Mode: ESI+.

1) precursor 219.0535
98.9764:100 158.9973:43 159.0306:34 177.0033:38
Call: Reads as metal adduct ion. Eluted at 5.2 min.

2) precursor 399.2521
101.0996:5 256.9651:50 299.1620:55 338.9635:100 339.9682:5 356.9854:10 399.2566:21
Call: Best ion formula, uncertain: C18H40O7P+. Some main peaks are unassigned, so the spectrum may be mixed. Eluted at 5.2 min.

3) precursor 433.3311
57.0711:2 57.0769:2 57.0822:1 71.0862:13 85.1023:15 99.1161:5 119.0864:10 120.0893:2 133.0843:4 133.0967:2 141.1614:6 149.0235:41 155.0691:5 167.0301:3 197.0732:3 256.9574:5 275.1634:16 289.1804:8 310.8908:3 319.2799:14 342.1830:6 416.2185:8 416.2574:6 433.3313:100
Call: C27H45O4+; most likely C27H44O4 as [M+H]+. No structure assigned. A better scan would help confirm this. Eluted at 5.2 min.
Chance of each structure for C27H44O4 [M+H]+: 2-O-decyl 1-O-nonyl benzene-1,2-dicarboxylate, CCCCCCCCCCOC(=O)c1ccccc1C(=O)OCCCCCCCCC: 0.30; CC(C)CCCCCCCOC(=O)c1ccccc1C(=O)OCCCCCCC(C)C: 0.03; CC(CCCOC(=O)c1ccccc1C(=O)OCCC(C)CC(C)(C)C)CC(C)(C)C (in silico): 0.03; other: 0.64
Peak assignments: 71.0862 = C5H11+; 99.1161 = C7H15+; 119.0864 = C9H11+; 149.0235 = C8H5O3+; 275.1634 = C17H23O3+; 289.1804 = C18H25O3+; 433.3313 = C27H45O4+ precursor

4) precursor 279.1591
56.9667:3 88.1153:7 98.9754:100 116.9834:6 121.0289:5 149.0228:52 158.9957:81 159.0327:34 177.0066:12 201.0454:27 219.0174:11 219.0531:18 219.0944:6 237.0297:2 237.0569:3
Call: Reads as calcium adduct ion (CaC10H27N2O4+). Eluted at 5.2 min.

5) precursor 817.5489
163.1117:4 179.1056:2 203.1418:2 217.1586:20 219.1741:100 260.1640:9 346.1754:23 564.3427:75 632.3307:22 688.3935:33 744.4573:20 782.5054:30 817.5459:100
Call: C48H73N4O7+; most likely C48H69N3O7 as [M+NH4]+. No structure assigned. Likely class: Benzene and substituted derivatives. Eluted at 5.3 min.
Chance of each structure for C48H69N3O7 [M+NH4]+: CC(C)(C)c1cc(Cn2c(=O)n(Cc3cc(C(C)(C)C)c(O)c(C(C)(C)C)c3)c(=O)n(C(O)c3cc(C(C)(C)C)c(O)c(C(C)(C)C)c3)c2=O)cc(C(C)(C)C)c1O (in silico): 0.12; CC(C)(C)c1cc(Cn2c(=O)n(Cc3cc(C(C)(C)C)c(O)c(C(C)(C)C)c3)c(=O)n(Cc3cc(C(C)(C)C)c(O)c(C(C)(C)CO)c3)c2=O)cc(C(C)(C)C)c1O (in silico): 0.04; other: 0.84
Peak assignments: 217.1586 = C15H21O+; 219.1741 = C15H23O+; 260.1640 = C16H22NO2+; 346.1754 = C18H24N3O4+; 564.3427 = C33H46N3O5+; 632.3307 = C36H46N3O7+; 688.3935 = C40H54N3O7+; 744.4573 = C44H62N3O7+; 782.5054 = C48H68N3O6+; 817.5459 = C48H73N4O7+ precursor

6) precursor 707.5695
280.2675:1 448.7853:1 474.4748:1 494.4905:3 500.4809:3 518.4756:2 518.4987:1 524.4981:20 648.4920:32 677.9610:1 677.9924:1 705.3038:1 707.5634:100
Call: Tentative formulas, best first: C38H80N2O7P+ 0.11. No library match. Eluted at 5.4 min.

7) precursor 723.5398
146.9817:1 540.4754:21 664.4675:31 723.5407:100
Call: Tentatively the lipid SM 34:2;O2 (C39H77N2O6P, [M+Na]+). Eluted at 5.5 min.
Peak assignments: 664.4675 = C36H68NNaO6P+; 723.5407 = C39H77N2NaO6P+ precursor

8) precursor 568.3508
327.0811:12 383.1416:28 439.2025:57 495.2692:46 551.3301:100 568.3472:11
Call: C34H51NO4P+; most likely C34H47O4P as [M+NH4]+. No structure assigned. Eluted at 5.7 min.
Chance of each structure for C34H47O4P [M+NH4]+: bis(2,4-ditert-butylphenyl) phenyl phosphate, CC(C)(C)c1ccc(OP(=O)(Oc2ccccc2)Oc2ccc(C(C)(C)C)cc2C(C)(C)C)c(C(C)(C)C)c1: 0.22; CC(C)(C)c1ccc(OP(=O)(Oc2ccc(C(C)(C)C)cc2)Oc2ccc(C(C)(C)C)cc2C(C)(C)C)cc1 (in silico): 0.12; other: 0.66
Peak assignments: 383.1416 = C22H24O4P+; 439.2025 = C26H32O4P+; 551.3301 = C34H48O4P+

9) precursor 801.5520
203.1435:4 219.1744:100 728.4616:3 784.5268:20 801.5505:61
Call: Tentatively Irganox 3114, CC(C)(C)c1cc(Cn2c(=O)n(Cc3cc(C(C)(C)C)c(O)c(C(C)(C)C)c3)c(=O)n(Cc3cc(C(C)(C)C)c(O)c(C(C)(C)C)c3)c2=O)cc(C(C)(C)C)c1O (C48H69N3O6, [M+NH4]+). Likely class: Benzene and substituted derivatives. Eluted at 5.8 min.
Chance of each structure for C48H69N3O6 [M+NH4]+: Irganox 3114, CC(C)(C)c1cc(Cn2c(=O)n(Cc3cc(C(C)(C)C)c(O)c(C(C)(C)C)c3)c(=O)n(Cc3cc(C(C)(C)C)c(O)c(C(C)(C)C)c3)c2=O)cc(C(C)(C)C)c1O: 0.65; other: 0.35
Peak assignments: 219.1744 = C15H23O+; 784.5268 = C48H70N3O6+; 801.5505 = C48H73N4O6+ precursor

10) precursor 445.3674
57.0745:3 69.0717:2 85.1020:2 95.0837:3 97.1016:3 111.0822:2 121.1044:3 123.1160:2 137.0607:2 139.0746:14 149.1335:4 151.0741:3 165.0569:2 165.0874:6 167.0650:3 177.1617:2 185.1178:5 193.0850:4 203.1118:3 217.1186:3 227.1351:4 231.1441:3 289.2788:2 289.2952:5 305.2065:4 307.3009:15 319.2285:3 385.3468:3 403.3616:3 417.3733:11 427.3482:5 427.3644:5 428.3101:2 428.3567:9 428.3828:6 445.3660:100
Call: The ion is C29H49O3+. A better scan would help confirm this. Eluted at 5.8 min.

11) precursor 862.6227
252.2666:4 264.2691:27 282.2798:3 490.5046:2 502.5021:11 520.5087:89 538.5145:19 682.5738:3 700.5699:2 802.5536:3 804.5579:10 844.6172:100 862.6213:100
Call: Tentatively the lipid Hex2Cer 34:1;O2 (C46H87NO13, [M+H]+). Eluted at 5.9 min.
Peak assignments: 264.2691 = C18H34N+; 520.5087 = C34H66NO2+; 804.5579 = C43H80O13+•; 844.6172 = C46H86NO12+; 862.6213 = C46H88NO13+ precursor

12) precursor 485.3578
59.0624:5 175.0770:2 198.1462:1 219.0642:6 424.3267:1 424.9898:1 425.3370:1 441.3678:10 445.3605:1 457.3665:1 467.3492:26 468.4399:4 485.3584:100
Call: Best ion formula, uncertain: C29H50NaO4+. Eluted at 5.9 min.
Chance of each structure for C29H50O4 [M+Na]+: Cc1c(C)c2c(c(C(O)O)c1O)CCC(C)(CCCC(C)CCCC(C)CCCC(C)C)O2: 0.07; CC1=C(CCC(C)(O)CCCC(C)CCCC(C)CCCC(C)C)C(=O)C2(C)OC2(C)C1=O: 0.03; Alpha-Tocospiro A, CC(=O)C1(O)C(C)=C(C)C(=O)C12CCC(C)(CCCC(C)CCCC(C)CCCC(C)C)O2: 0.03; other: 0.87
Peak assignments: 425.3370 = C27H46NaO2+; 441.3678 = C28H50NaO2+; 467.3492 = C29H48NaO3+; 485.3584 = C29H50NaO4+ precursor

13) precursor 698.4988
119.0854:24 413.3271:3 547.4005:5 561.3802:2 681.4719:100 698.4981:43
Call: Best ion formula, uncertain: C42H68NO7+. Eluted at 6.1 min.
Chance of each structure for C42H64O7 [M+NH4]+: CCCCCCCCCCCCCCCCCC(=O)OCC(O)C1OC(c2ccc(C)c(C)c2)OC2COC(c3ccc(C)c(C)c3)OC21: 0.14; other: 0.86
Peak assignments: 119.0854 = C9H11+; 547.4005 = C33H55O6+; 681.4719 = C42H65O7+; 698.4981 = C42H68NO7+ precursor

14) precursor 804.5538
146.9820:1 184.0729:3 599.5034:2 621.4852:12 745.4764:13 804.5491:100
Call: C44H80NNaO8P+; most likely C44H80NO8P as [M+Na]+. No structure assigned. Likely class: Glycerophospholipids. Eluted at 6.2 min.
Peak assignments: 146.9820 = C2H5NaO4P+; 745.4764 = C41H71NaO8P+; 804.5491 = C44H80NNaO8P+ precursor

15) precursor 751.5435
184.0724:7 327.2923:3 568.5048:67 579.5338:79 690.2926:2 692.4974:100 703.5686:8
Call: C40H80O10P+; most likely C40H79O10P as [M+H]+. No structure assigned. A better scan would help confirm this. Eluted at 6.2 min.
Peak assignments: 579.5338 = C37H71O4+

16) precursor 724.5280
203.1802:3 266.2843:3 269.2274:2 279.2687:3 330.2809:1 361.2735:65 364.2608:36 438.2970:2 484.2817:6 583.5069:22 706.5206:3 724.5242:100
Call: Tentatively the lipid PE O-36:5 (C41H74NO7P, [M+H]+). Eluted at 6.7 min.
Peak assignments: 203.1802 = C15H23+; 266.2843 = C18H36N+; 279.2687 = C19H35O+; 361.2735 = C23H37O3+; 364.2608 = C18H39NO4P+; 484.2817 = C25H43NO6P+; 583.5069 = C39H67O3+; 706.5206 = C41H73NO6P+; 724.5242 = C41H75NO7P+ precursor

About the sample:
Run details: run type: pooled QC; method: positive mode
Dataset: Metabolomics Workbench ST000669 - GNPS - Characterization of Retinal Exudates in Coats Disease - lipid profile
Accession: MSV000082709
